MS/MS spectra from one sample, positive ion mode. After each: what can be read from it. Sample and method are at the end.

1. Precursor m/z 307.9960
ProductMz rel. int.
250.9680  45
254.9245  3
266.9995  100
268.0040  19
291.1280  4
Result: Likely siloxane background ion. Estimated probability 0.95. Retention 15.8 min.

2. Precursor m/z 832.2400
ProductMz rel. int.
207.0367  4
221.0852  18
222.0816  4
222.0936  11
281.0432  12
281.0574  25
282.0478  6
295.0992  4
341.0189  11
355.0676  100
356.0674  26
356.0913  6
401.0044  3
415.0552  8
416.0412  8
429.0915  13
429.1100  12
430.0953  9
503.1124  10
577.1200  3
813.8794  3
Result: Likely siloxane background ion. Estimated probability 0.95. Retention 16.3 min.

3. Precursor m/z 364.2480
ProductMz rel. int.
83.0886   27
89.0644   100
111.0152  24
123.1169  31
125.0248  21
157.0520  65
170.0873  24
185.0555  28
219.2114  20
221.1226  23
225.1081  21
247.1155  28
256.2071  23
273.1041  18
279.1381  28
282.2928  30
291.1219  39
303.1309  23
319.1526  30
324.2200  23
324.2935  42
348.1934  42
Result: Best ion formula, uncertain: C21H34NO4+. This scan alone may not settle the call. Retention 11.5 min.

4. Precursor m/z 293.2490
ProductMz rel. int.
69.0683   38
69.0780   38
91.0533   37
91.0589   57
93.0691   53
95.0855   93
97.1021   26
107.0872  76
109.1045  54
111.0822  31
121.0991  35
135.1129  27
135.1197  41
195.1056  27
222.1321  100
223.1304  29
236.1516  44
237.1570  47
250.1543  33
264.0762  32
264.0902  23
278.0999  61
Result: Best ion formula, uncertain: C19H33O2+. Retention 11.9 min.

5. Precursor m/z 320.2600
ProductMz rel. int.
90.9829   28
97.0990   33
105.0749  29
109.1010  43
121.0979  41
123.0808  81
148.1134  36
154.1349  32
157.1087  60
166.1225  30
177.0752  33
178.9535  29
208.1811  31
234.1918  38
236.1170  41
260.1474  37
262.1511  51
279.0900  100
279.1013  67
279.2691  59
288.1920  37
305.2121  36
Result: Best ion formula, uncertain: C20H34NO2+. Retention 11.7 min.

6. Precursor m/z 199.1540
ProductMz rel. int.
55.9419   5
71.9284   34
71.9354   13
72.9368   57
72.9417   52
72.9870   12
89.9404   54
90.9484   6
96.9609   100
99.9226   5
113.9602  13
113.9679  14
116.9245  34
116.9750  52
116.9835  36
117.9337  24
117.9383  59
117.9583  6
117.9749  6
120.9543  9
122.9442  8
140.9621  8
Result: Likely inorganic or metal-containing ion. This scan alone may not settle the call. Estimated probability 0.78. Retention 16.9 min.

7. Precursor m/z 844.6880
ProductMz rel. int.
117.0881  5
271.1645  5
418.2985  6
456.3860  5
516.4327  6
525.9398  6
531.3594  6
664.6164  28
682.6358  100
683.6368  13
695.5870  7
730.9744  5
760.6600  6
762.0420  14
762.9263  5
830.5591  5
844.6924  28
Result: C48H94NO10+; most likely C48H93NO10 as [M+H]+. No structure assigned. Estimated probability 0.85. Retention 14.9 min.
Peak formulas, by exact mass: 844.6924 = C48H94NO10+ precursor; 760.6600 = C44H90NO8+ loss of C4H4O2; 695.5870 = C42H79O7+; 682.6358 = C42H84NO5+; 456.3860 = C30H50NO2+; 418.2985 = C25H40NO4+

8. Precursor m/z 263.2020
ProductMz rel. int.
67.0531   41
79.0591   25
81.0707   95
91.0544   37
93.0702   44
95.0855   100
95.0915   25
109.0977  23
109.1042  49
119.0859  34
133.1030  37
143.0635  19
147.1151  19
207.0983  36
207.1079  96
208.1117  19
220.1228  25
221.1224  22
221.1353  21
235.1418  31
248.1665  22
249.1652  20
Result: Best ion formula, uncertain: C17H27O2+. Much of the strong signal is not assigned to this ion. Retention 10.5 min.

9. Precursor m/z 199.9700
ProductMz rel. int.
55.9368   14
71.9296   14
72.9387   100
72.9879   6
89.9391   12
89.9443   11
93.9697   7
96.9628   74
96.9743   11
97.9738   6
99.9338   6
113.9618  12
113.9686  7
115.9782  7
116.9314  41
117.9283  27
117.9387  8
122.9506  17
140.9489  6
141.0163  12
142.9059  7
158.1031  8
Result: Likely inorganic or metal-containing ion. Estimated probability 0.65. Retention 18.3 min.

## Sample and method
Source given for the study: cover crops
Preparation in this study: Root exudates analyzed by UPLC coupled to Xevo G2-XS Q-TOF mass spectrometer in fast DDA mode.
Material: root exudate
Project: CoverCrop RootExudates LCMS/MS DDA
